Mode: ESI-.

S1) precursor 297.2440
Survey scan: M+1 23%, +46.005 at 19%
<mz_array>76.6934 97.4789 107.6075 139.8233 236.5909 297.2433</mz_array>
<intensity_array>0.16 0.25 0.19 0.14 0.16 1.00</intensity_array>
Ion formula probably C18H33O3-. A better scan would help confirm this. Retention 21.7 min. Collision energy 25.

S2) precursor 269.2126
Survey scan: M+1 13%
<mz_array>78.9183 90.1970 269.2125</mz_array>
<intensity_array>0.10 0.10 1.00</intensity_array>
Composition C16H29O3-; not identified further. A better scan would help confirm this. Retention 21.6 min. Collision energy 25.

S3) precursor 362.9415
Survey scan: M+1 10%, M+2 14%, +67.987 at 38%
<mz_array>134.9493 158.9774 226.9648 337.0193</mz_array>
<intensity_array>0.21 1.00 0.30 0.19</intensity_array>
Likely inorganic or metal-containing ion. Estimated probability 0.65. Retention 21.6 min. Collision energy 25.

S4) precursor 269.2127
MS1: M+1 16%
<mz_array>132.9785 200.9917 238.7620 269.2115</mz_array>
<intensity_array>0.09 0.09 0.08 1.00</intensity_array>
Composition C16H29O3-; not identified further. A better scan would help confirm this. Retention 21.7 min. Collision energy 25.

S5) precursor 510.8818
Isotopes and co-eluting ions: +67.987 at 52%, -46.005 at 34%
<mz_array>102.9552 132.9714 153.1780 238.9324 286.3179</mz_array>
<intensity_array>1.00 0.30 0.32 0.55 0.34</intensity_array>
Likely inorganic or metal-containing ion. Estimated probability 0.65. Retention 21.6 min. Collision energy 25.

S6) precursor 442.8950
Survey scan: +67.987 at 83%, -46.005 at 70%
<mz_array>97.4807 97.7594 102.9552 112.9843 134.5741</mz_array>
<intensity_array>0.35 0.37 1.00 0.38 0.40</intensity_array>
Ion formula probably C13H6Cl2N2NaO6S2-. Another ion of the same compound would help confirm this. Retention 21.6 min. Collision energy 25.

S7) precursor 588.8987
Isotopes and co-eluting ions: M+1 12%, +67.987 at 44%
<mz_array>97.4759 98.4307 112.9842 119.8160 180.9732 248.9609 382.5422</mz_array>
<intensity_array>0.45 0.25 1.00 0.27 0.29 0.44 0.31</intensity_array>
Likely inorganic or metal-containing ion. Estimated probability 0.80. Retention 21.6 min. Collision energy 25.

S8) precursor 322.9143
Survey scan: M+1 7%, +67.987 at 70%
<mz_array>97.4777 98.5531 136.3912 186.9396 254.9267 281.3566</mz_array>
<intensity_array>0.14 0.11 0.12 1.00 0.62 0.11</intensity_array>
Reads as salt cluster ion (C2H6O7F3Na2K2-). Estimated probability 0.97. Retention 21.7 min. Collision energy 25.

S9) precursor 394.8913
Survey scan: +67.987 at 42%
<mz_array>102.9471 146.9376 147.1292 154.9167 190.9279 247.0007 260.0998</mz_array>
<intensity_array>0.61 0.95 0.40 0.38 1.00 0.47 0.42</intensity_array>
Likely inorganic or metal-containing ion. Estimated probability 0.80. Retention 21.6 min. Collision energy 25.

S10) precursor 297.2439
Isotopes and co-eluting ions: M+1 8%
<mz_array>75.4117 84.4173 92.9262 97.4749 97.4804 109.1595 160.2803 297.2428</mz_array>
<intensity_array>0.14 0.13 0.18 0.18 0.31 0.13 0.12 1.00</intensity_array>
Ion formula probably C18H33O3-. A better scan would help confirm this. Some main peaks are unassigned, so the spectrum may be mixed. Retention 21.6 min. Collision energy 25.

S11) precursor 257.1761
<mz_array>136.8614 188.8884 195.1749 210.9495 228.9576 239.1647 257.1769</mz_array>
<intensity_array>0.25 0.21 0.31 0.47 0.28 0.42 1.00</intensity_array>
Composition C14H25O4-; not identified further. The spectrum may be mixed. Retention 21.7 min. Collision energy 25.

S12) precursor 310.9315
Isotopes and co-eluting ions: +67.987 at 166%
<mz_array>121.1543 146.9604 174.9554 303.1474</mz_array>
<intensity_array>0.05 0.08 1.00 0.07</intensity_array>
Likely inorganic or metal-containing ion. Estimated probability 0.65. Retention 21.6 min. Collision energy 25.

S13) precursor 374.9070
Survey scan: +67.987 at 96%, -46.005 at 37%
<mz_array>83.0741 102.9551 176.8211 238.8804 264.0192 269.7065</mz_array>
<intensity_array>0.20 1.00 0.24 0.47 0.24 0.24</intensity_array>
Likely inorganic or metal-containing ion. Estimated probability 0.65. Retention 21.7 min. Collision energy 25.

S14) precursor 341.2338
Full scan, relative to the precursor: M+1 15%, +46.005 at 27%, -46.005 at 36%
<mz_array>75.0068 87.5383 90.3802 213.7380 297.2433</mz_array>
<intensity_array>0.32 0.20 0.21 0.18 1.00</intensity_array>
Composition C19H33O5-; not identified further. Estimated probability 0.98. Retention 21.6 min. Collision energy 25.
Peaks:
  m/z 297.2433 C18H33O3- loss of CO2

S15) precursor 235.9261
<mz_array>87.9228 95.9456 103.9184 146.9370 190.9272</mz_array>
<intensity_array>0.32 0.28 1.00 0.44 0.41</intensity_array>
Likely inorganic or metal-containing ion. Estimated probability 0.65. Retention 21.7 min. Collision energy 25.

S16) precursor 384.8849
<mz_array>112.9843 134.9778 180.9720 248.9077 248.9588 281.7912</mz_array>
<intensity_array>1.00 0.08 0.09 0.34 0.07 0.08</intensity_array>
Likely inorganic or metal-containing ion. Estimated probability 0.80. The spectrum may be mixed. Retention 21.6 min. Collision energy 25.

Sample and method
Organism: Homo sapiens
Acquired on: Thermo Q Exactive Orbitrap
Study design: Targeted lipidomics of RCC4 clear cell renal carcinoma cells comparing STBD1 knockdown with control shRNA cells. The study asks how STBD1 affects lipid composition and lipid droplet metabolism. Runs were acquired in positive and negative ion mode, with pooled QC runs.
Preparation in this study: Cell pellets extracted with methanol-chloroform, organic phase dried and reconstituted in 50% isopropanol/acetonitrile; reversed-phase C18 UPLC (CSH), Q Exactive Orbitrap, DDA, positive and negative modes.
Genotype: STBD1 knockdown (shSTBD1)
Extract: methanol-chloroform lipid extraction
Strain: RCC4
Material: renal cancer cells
Method: negative ion mode
Medium: DMEM with 10% fetal bovine serum
Data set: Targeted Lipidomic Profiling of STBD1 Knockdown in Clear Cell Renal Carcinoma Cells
